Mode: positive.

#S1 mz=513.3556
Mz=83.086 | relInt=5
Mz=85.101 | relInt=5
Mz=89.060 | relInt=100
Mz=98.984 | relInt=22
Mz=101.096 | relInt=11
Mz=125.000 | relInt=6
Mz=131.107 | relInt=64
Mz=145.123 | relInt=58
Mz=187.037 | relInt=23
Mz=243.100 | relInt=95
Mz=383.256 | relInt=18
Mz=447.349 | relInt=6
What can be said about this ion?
Ion C25H54O8P+, likely [M+H]+ of C25H53O8P; structure open. RT 668 s.
Assigned peaks: 83.086 C6H11+ | 85.101 C6H13+ | 89.060 C4H9O2+ | 98.984 H4O4P+ | 101.096 C6H13O+ | 125.000 C2H6O4P+ | 131.107 C7H15O2+ | 145.123 C8H17O2+ | 187.037 C4H12O6P+ | 243.100 C8H20O6P+ | 383.256 C18H40O6P+

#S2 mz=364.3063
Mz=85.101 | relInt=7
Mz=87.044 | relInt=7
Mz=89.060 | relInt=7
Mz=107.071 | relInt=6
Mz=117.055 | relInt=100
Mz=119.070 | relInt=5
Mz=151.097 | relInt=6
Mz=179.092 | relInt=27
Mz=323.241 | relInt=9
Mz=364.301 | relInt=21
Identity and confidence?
[M+NH4]+ of C19H38O5; a weak lead is methyl 2-[2-(2-dodecoxyethoxy)ethoxy]acetate, CCCCCCCCCCCCOCCOCCOCC(=O)OC or something close to it. RT 669 s.
Assigned peaks: 85.101 C6H13+ | 87.044 C4H7O2+ | 107.071 C4H11O3+ | 117.055 C5H9O3+ | 119.070 C5H11O3+ | 151.097 C6H15O4+ | 179.092 C7H15O5+
Candidates for C19H38O5 [M+NH4]+, with the chance of each: methyl 2-[2-(2-dodecoxyethoxy)ethoxy]acetate, CCCCCCCCCCCCOCCOCCOCC(=O)OC: 55% | other: 45%

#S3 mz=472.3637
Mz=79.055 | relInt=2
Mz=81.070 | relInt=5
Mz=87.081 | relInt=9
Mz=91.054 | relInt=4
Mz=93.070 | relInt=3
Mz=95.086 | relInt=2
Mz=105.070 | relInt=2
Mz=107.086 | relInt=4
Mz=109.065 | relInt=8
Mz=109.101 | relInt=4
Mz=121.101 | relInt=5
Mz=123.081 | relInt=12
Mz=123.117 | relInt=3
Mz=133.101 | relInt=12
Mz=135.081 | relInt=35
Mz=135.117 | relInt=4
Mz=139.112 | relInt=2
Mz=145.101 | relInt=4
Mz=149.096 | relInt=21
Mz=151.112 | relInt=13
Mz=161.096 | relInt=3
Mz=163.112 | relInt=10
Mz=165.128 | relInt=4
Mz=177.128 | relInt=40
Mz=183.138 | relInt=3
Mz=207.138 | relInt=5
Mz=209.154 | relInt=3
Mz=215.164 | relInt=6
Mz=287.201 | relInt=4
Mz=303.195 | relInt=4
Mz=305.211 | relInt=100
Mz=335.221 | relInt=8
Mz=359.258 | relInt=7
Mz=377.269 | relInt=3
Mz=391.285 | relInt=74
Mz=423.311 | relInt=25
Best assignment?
Ion formula probably C26H50NO6+. RT 670 s.
Assigned peaks: 81.070 C6H9+ | 87.081 C5H11O+ | 107.086 C8H11+ | 109.065 C7H9O+ | 109.101 C8H13+ | 121.101 C9H13+ | 123.081 C8H11O+ | 133.101 C10H13+ | 135.081 C9H11O+ | 135.117 C10H15+ | 149.096 C10H13O+ | 151.112 C10H15O+ | 163.112 C11H15O+ | 177.128 C12H17O+ | 207.138 C13H19O2+ | 215.164 C12H23O3+ | 359.258 C23H35O3+ | 391.285 C24H39O4+ | 423.311 C25H43O5+

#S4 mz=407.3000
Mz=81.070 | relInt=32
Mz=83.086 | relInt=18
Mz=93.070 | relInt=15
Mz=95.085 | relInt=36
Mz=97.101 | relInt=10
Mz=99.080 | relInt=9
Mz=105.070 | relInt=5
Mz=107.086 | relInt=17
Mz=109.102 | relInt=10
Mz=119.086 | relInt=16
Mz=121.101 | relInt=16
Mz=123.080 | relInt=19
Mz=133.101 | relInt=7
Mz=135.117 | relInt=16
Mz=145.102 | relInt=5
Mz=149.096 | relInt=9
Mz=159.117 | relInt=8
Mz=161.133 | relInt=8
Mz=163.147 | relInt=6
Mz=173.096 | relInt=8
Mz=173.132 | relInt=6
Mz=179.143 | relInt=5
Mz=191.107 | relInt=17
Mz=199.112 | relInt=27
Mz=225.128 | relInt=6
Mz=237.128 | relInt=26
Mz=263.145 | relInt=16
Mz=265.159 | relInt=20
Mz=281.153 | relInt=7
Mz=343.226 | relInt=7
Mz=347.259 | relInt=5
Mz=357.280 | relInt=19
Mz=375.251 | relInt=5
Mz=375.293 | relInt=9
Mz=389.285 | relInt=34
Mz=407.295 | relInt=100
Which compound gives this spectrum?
Fragments with one fitting formula: 161.133 C12H17+, 159.117 C12H15+, 149.096 C10H13O+, 145.102 C11H13+, 135.117 C10H15+, 133.101 C10H13+, 123.080 C8H11O+, 121.101 C9H13+, 119.086 C9H11+, 109.102 C8H13+, 107.086 C8H11+, 105.070 C8H9+, 99.080 C6H11O+, 97.101 C7H13+, 95.085 C7H11+, 93.070 C7H9+, 83.086 C6H11+, 81.070 C6H9+. RT 670 s.

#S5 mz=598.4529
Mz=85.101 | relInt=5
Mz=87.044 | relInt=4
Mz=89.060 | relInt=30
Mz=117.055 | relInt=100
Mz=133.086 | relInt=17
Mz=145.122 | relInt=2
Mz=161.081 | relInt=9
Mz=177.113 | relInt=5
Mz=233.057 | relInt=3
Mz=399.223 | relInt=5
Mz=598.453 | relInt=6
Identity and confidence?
[M+NH4]+ of C30H60O10; a weak lead is CCCCCCCCCCCCCOCCOCCOCCOCCOCCOCCOCCOCC(=O)OC or something close to it. RT 671 s.
Assigned peaks: 85.101 C6H13+ | 89.060 C4H9O2+ | 117.055 C5H9O3+ | 133.086 C6H13O3+ | 161.081 C7H13O4+ | 177.113 C8H17O4+ | 399.223 C17H35O10+ | 598.453 C30H64NO10+ (precursor)
Candidates for C30H60O10 [M+NH4]+, with the chance of each: CCCCCCCCCCCCCOCCOCCOCCOCCOCCOCCOCCOCC(=O)OC: 62% | other: 38%

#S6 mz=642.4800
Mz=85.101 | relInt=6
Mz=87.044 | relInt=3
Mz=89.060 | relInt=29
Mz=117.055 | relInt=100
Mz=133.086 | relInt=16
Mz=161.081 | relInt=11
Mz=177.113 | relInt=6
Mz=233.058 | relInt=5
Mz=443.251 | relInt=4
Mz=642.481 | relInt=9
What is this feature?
[M+NH4]+ of C32H64O11; a weak lead is CCCCCCCCCCCCCOCCOCCOCCOCCOCCOCCOCCOCCOCC(=O)OC or something close to it. RT 672 s.
Assigned peaks: 85.101 C6H13+ | 89.060 C4H9O2+ | 117.055 C5H9O3+ | 133.086 C6H13O3+ | 161.081 C7H13O4+ | 177.113 C8H17O4+ | 642.481 C32H68NO11+ (precursor)
Candidates for C32H64O11 [M+NH4]+, with the chance of each: CCCCCCCCCCCCCOCCOCCOCCOCCOCCOCCOCCOCCOCC(=O)OC: 57% | other: 43%

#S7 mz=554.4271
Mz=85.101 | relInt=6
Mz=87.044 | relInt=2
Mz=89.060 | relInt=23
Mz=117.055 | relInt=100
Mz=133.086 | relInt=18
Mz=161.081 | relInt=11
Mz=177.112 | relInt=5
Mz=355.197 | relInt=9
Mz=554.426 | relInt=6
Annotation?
[M+NH4]+ of C28H56O9; a weak lead is CCCCCCCCCCCCCOCCOCCOCCOCCOCCOCCOCC(=O)OC or something close to it. RT 672 s.
Assigned peaks: 85.101 C6H13+ | 89.060 C4H9O2+ | 117.055 C5H9O3+ | 133.086 C6H13O3+ | 161.081 C7H13O4+ | 177.112 C8H17O4+ | 355.197 C15H31O9+ | 554.426 C28H60NO9+ (precursor)
Candidates for C28H56O9 [M+NH4]+, with the chance of each: CCCCCCCCCCCCCOCCOCCOCCOCCOCCOCCOCC(=O)OC: 65% | other: 35%

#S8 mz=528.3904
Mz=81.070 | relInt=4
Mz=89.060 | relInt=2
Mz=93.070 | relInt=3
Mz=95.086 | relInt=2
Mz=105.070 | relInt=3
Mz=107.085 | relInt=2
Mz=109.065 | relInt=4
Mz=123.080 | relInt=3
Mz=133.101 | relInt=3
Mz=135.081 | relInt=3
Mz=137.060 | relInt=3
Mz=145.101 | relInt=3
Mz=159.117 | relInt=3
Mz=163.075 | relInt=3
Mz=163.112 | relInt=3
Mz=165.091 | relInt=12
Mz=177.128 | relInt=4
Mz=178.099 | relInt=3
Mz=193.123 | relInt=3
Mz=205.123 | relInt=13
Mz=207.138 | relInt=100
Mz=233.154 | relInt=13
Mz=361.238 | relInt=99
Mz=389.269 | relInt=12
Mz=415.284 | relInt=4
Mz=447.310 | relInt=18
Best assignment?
Ion formula probably C29H54NO7+. A better scan would help confirm this. RT 673 s.
Assigned peaks: 165.091 C10H13O2+ | 205.123 C13H17O2+ | 207.138 C13H19O2+ | 233.154 C15H21O2+ | 415.284 C26H39O4+ | 447.310 C27H43O5+

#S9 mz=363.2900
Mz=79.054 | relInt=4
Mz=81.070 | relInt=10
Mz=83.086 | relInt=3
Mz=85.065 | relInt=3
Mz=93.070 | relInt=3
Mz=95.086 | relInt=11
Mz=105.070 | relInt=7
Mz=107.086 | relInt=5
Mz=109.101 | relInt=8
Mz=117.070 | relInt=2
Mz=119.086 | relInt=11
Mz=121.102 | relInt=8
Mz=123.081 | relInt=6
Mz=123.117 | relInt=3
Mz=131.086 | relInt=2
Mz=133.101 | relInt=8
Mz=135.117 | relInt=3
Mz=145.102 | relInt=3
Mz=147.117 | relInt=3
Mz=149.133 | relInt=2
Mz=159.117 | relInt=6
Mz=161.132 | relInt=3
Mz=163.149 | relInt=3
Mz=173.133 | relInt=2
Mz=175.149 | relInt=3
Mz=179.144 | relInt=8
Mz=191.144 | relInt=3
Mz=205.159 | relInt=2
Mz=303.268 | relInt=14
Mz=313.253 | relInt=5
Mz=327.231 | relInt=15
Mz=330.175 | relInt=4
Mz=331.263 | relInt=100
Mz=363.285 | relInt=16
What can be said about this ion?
Ion C23H39O3+, likely [M+H]+ of C23H38O3; structure open. RT 673 s.
Assigned peaks: 81.070 C6H9+ | 95.086 C7H11+ | 105.070 C8H9+ | 107.086 C8H11+ | 109.101 C8H13+ | 119.086 C9H11+ | 121.102 C9H13+ | 123.081 C8H11O+ | 133.101 C10H13+ | 159.117 C12H15+ | 179.144 C12H19O+ | 303.268 C21H35O+ | 313.253 C22H33O+ | 331.263 C22H35O2+

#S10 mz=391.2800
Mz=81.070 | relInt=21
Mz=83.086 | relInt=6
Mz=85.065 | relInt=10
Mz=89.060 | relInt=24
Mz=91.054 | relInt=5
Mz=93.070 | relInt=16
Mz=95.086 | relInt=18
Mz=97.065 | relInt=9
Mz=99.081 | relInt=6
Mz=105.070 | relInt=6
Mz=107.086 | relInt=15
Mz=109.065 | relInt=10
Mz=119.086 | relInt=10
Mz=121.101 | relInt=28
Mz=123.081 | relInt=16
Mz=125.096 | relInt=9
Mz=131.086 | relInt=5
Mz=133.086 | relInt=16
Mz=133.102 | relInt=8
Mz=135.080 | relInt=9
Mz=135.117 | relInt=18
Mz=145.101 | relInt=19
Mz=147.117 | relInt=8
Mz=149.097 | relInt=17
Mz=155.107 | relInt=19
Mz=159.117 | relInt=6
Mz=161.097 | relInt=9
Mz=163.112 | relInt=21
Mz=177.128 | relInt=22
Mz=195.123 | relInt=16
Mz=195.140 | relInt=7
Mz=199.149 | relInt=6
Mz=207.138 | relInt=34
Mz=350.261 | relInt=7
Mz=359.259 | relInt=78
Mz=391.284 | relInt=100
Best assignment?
Fragments with one fitting formula: 163.112 C11H15O+, 159.117 C12H15+, 155.107 C9H15O2+, 149.097 C10H13O+, 147.117 C11H15+, 145.101 C11H13+, 135.117 C10H15+, 135.080 C9H11O+, 133.102 C10H13+, 133.086 C6H13O3+, 131.086 C10H11+, 125.096 C8H13O+, 123.081 C8H11O+, 121.101 C9H13+, 119.086 C9H11+, 109.065 C7H9O+, 107.086 C8H11+, 105.070 C8H9+, 99.081 C6H11O+, 97.065 C6H9O+, 95.086 C7H11+, 93.070 C7H9+, 91.054 C7H7+, 89.060 C4H9O2+, 85.065 C5H9O+, 83.086 C6H11+, 81.070 C6H9+. RT 673 s.

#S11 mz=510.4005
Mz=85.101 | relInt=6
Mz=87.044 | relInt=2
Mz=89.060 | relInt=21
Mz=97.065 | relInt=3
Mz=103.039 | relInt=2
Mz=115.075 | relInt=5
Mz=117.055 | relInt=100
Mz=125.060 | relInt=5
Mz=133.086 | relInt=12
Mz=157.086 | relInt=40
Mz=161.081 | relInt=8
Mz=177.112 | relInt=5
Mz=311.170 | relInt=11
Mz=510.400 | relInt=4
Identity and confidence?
[M+NH4]+ of C26H52O8; a weak lead is CCCCCCCCCCCCCOCCOCCOCCOCCOCCOCC(=O)OC or something close to it. Likely class: Carboxylic acids and derivatives. RT 674 s.
Assigned peaks: 85.101 C6H13+ | 89.060 C4H9O2+ | 115.075 C6H11O2+ | 117.055 C5H9O3+ | 125.060 C7H9O2+ | 133.086 C6H13O3+ | 157.086 C8H13O3+ | 161.081 C7H13O4+ | 177.112 C8H17O4+ | 311.170 C13H27O8+ | 510.400 C26H56NO8+ (precursor)
Candidates for C26H52O8 [M+NH4]+, with the chance of each: CCCCCCCCCCCCCOCCOCCOCCOCCOCCOCC(=O)OC: 57% | CCCCCCCCCCCCCOCCOCCOCCOCCOCCOCCC(=O)O: 7% | other: 36%

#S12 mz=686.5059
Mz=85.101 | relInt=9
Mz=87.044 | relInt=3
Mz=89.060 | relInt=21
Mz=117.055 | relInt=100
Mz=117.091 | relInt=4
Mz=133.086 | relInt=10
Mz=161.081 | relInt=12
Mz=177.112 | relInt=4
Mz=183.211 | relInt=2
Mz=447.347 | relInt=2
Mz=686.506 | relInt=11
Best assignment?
[M+NH4]+ of C34H68O12; a weak lead is CCCCCCCCCCCCCOCCOCCOCCOCCOCCOCCOCCOCCOCCOCC(=O)OC or something close to it. RT 674 s.
Assigned peaks: 85.101 C6H13+ | 89.060 C4H9O2+ | 117.055 C5H9O3+ | 117.091 C6H13O2+ | 133.086 C6H13O3+ | 161.081 C7H13O4+ | 686.506 C34H72NO12+ (precursor)
Candidates for C34H68O12 [M+NH4]+, with the chance of each: CCCCCCCCCCCCCOCCOCCOCCOCCOCCOCCOCCOCCOCCOCC(=O)OC: 58% | other: 42%

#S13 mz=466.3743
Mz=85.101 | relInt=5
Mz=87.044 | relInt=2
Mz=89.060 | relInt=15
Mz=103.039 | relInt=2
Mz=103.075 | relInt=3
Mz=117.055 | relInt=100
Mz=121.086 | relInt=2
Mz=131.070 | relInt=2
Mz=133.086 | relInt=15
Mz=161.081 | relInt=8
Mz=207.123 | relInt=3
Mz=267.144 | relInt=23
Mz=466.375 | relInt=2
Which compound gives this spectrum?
[M+NH4]+ of C24H48O7; a weak lead is CCCCCCCCCCCCCOCCOCCOCCOCCOCC(=O)OC or something close to it. RT 674 s.
Assigned peaks: 85.101 C6H13+ | 117.055 C5H9O3+ | 161.081 C7H13O4+ | 267.144 C11H23O7+ | 466.375 C24H52NO7+ (precursor)
Candidates for C24H48O7 [M+NH4]+, with the chance of each: CCCCCCCCCCCCCOCCOCCOCCOCCOCC(=O)OC: 62% | other: 38%

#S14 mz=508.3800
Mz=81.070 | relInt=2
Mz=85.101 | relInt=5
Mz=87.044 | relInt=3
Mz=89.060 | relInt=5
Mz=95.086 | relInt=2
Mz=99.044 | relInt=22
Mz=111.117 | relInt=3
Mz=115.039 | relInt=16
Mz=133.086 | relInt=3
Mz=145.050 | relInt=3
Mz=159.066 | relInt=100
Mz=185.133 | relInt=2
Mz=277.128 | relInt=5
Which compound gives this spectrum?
Fragments with one fitting formula: 159.066 C7H11O4+, 115.039 C5H7O3+, 99.044 C5H7O2+, 89.060 C4H9O2+, 85.101 C6H13+. RT 676 s.

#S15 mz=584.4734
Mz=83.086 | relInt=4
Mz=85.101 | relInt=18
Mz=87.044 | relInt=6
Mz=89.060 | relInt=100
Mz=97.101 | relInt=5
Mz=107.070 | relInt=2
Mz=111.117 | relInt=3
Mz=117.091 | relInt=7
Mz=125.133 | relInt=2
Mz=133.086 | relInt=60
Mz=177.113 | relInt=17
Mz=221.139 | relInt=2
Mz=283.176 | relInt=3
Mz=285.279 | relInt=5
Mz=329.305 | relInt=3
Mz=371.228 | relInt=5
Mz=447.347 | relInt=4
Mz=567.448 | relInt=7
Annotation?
[M+NH4]+ of C30H62O9; a weak lead is CCCCCCCCCCCCCCOCCOCCOCCOCCOCCOCCOCCOCCO or something close to it. RT 678 s.
Assigned peaks: 83.086 C6H11+ | 85.101 C6H13+ | 87.044 C4H7O2+ | 89.060 C4H9O2+ | 97.101 C7H13+ | 117.091 C6H13O2+ | 133.086 C6H13O3+ | 177.113 C8H17O4+ | 285.279 C18H37O2+ | 371.228 C16H35O9+ | 567.448 C30H63O9+
Candidates for C30H62O9 [M+NH4]+, with the chance of each: CCCCCCCCCCCCCCOCCOCCOCCOCCOCCOCCOCCOCCO: 65% | other: 35%

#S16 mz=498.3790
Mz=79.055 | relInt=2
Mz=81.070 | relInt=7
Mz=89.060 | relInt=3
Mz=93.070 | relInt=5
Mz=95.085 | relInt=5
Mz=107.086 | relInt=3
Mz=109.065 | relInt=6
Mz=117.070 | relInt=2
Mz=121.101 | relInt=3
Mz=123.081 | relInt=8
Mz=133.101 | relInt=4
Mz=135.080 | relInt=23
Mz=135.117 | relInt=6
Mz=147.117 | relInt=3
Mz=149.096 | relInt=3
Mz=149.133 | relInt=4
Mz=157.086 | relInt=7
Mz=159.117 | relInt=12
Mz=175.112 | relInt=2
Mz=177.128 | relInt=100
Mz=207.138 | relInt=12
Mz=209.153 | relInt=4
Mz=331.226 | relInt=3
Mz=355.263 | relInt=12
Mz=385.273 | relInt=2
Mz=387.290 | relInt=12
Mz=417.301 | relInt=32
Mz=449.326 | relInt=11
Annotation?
Ion C28H52NO6+, likely [M+NH4]+ of C28H48O6; structure open. RT 678 s.
Assigned peaks: 81.070 C6H9+ | 93.070 C7H9+ | 95.085 C7H11+ | 109.065 C7H9O+ | 123.081 C8H11O+ | 135.080 C9H11O+ | 135.117 C10H15+ | 149.133 C11H17+ | 157.086 C8H13O3+ | 159.117 C12H15+ | 177.128 C12H17O+ | 207.138 C13H19O2+ | 387.290 C25H39O3+ | 417.301 C26H41O4+ | 449.326 C27H45O5+

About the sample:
Source given for the study: environmental samples
MS platform: Q Exactive
Study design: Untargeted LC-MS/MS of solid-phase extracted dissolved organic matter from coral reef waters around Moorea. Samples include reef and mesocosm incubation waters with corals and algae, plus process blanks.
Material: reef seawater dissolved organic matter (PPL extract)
Setting: coral reef, Moorea
Extract: solid-phase extraction (PPL)
Dataset: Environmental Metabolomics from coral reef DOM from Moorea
